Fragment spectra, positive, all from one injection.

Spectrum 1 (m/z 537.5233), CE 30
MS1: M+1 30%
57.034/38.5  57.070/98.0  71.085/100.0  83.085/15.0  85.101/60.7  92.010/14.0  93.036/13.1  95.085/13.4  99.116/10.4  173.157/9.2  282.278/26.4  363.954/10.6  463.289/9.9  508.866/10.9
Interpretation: Tentative composition C35H69O3+. Estimated probability 0.60. Retention 1417 s.
Peak assignments: 99.116 = C7H15+; 95.085 = C7H11+; 85.101 = C6H13+; 83.085 = C6H11+; 71.085 = C5H11+; 57.070 = C4H9+; 57.034 = C3H5O+

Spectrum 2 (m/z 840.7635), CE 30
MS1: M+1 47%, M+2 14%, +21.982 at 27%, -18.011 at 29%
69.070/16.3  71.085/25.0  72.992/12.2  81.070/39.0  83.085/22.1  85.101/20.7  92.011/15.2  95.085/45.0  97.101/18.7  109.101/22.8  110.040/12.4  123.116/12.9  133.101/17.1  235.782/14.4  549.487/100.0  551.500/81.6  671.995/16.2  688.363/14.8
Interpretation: Ion formula C51H102NO7+; adduct and structure open. Estimated probability 0.92. Retention 1399 s.
Peak assignments: 133.101 = C10H13+; 123.116 = C9H15+; 109.101 = C8H13+; 97.101 = C7H13+; 95.085 = C7H11+; 85.101 = C6H13+; 83.085 = C6H11+; 81.070 = C6H9+; 72.992 = C2HO3+; 71.085 = C5H11+; 69.070 = C5H9+

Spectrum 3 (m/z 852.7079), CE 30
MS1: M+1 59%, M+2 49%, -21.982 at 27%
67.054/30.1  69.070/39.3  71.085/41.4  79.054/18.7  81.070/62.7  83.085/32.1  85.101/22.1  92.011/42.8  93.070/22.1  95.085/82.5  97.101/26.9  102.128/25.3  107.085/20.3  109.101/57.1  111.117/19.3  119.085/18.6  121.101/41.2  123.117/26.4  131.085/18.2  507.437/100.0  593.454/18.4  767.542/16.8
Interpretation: Ion formula C54H94NO6+; adduct and structure open. Estimated probability 0.98. Retention 1409 s.
Peak assignments: 593.454 = C39H61O4+; 131.085 = C10H11+; 123.117 = C9H15+; 121.101 = C9H13+; 119.085 = C9H11+; 111.117 = C8H15+; 109.101 = C8H13+; 107.085 = C8H11+; 97.101 = C7H13+; 95.085 = C7H11+; 93.070 = C7H9+; 85.101 = C6H13+; 83.085 = C6H11+; 81.070 = C6H9+; 79.054 = C6H7+; 71.085 = C5H11+; 69.070 = C5H9+; 67.054 = C5H7+

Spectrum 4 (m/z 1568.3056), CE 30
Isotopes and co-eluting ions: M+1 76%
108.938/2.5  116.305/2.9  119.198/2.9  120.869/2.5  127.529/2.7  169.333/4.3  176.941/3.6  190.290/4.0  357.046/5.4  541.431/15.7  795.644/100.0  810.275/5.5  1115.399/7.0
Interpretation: Ion formula C98H176NaO12+; adduct and structure open. This ion alone may not settle the call. Some main peaks are unassigned, so the spectrum may be mixed. Retention 1411 s.

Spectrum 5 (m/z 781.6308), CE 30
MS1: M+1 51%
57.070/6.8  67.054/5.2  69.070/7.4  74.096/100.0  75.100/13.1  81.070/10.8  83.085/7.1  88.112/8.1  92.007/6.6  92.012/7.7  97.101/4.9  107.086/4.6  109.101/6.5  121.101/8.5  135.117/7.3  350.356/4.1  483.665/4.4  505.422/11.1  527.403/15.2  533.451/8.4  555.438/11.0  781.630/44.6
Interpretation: Ion formula C48H86NaO6+; adduct and structure open. Some main peaks are unassigned, so the spectrum may be mixed. Retention 1397 s.

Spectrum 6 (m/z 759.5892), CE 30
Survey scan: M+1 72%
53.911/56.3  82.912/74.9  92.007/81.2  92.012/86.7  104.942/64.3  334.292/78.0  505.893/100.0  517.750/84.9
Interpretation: Tentative composition C45H84KO6+. This ion alone may not settle the call. Some main peaks are unassigned, so the spectrum may be mixed. Retention 1412 s.

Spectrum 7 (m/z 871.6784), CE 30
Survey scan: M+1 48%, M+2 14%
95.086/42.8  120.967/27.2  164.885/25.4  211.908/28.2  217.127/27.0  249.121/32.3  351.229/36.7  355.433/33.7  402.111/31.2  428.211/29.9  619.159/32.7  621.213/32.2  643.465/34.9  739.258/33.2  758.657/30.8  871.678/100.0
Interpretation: Ion formula C55H92NaO6+; adduct and structure open. This ion alone may not settle the call. Retention 1425 s.

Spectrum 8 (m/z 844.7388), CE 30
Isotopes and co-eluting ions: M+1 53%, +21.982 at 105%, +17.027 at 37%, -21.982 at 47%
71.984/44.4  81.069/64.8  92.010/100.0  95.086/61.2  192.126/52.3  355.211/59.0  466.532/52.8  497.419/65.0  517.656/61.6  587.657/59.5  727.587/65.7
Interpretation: Tentative composition C53H98NO6+. Class: Glycerolipids. Estimated probability 0.88. Retention 1423 s.
Peak assignments: 497.419 = C30H57O5+; 466.532 = C32H68N+; 355.211 = C19H31O6+; 95.086 = C7H11+; 81.069 = C6H9+

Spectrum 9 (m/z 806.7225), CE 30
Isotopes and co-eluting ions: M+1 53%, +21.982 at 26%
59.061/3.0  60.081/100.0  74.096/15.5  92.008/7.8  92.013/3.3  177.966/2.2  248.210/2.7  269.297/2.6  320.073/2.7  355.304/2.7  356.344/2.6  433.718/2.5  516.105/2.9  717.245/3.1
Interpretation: Tentative composition C50H96NO6+. This scan alone may not settle the call. Estimated probability 0.70. Retention 1408 s.

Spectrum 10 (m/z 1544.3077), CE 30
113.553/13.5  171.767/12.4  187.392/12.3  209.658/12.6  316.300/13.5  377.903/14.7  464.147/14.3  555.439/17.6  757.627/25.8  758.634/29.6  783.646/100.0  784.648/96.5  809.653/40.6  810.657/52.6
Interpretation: Tentative composition C96H176NaO12+. This ion alone may not settle the call. Some main peaks are unassigned, so the spectrum may be mixed. Retention 1429 s.

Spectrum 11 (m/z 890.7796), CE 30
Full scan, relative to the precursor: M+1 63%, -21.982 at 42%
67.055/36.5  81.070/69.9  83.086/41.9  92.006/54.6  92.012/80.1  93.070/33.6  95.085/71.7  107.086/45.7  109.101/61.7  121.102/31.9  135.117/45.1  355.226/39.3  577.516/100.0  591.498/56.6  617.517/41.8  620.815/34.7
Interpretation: Tentative composition C55H104NO7+. This scan alone may not settle the call. Estimated probability 0.78. Retention 1399 s.
Peak assignments: 591.498 = C37H67O5+; 577.516 = C37H69O4+; 355.226 = C23H31O3+; 135.117 = C10H15+; 121.102 = C9H13+; 109.101 = C8H13+; 107.086 = C8H11+; 95.085 = C7H11+; 93.070 = C7H9+; 83.086 = C6H11+; 81.070 = C6H9+; 67.055 = C5H7+

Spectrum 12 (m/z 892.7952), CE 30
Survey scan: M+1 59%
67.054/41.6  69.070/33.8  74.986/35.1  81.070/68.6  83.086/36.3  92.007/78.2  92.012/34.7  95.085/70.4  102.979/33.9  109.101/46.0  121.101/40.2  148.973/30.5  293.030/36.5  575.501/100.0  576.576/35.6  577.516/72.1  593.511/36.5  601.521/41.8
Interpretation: Tentative composition C55H106NO7+. Estimated probability 0.51. Retention 1397 s.
Peak assignments: 593.511 = C37H69O5+; 577.516 = C37H69O4+; 575.501 = C37H67O4+; 121.101 = C9H13+; 109.101 = C8H13+; 95.085 = C7H11+; 83.086 = C6H11+; 81.070 = C6H9+; 69.070 = C5H9+; 67.054 = C5H7+

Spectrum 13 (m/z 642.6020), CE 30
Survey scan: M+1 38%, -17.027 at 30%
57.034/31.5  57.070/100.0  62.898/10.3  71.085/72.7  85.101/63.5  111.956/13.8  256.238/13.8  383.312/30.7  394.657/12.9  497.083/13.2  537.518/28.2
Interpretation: C39H80NO5+; most likely C39H76O5 as [M+NH4]+. No structure assigned. Estimated probability 0.96. Retention 1417 s.
Peak assignments: 85.101 = C6H13+; 71.085 = C5H11+; 57.070 = C4H9+; 57.034 = C3H5O+

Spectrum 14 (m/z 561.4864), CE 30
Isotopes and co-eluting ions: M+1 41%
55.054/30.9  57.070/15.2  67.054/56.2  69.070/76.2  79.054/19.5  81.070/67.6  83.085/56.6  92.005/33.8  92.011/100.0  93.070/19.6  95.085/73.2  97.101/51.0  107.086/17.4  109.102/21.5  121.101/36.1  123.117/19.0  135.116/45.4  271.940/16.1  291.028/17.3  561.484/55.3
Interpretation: Ion formula C36H65O4+; adduct and structure open. Estimated probability 0.99. Retention 1429 s.
Peak assignments: 561.484 = C36H65O4+ (precursor); 135.116 = C10H15+; 123.117 = C9H15+; 121.101 = C9H13+; 109.102 = C8H13+; 107.086 = C8H11+; 97.101 = C7H13+; 95.085 = C7H11+; 93.070 = C7H9+; 83.085 = C6H11+; 81.070 = C6H9+; 79.054 = C6H7+; 69.070 = C5H9+; 67.054 = C5H7+; 57.070 = C4H9+; 55.054 = C4H7+

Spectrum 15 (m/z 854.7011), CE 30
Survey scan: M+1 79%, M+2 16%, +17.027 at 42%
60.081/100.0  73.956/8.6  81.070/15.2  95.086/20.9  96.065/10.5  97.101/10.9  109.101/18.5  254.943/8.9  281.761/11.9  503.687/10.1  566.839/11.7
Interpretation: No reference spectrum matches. No confident formula. By mass alone: 109.101 C8H13+, 97.101 C7H13+, 95.086 C7H11+, 81.070 C6H9+, 60.081 C3H10N+. Retention 1406 s.

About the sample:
Sample origin: Mus musculus
Mass spectrometer: Thermo Q Exactive Orbitrap
Preparation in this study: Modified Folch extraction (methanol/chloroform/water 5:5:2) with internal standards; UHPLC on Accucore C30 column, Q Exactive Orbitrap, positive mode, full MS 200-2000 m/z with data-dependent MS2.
Strain: 3T3-L1
Treatment: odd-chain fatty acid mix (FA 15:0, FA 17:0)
Dose: 100 uM
Genotype: wild type
Time: 96 h
Material: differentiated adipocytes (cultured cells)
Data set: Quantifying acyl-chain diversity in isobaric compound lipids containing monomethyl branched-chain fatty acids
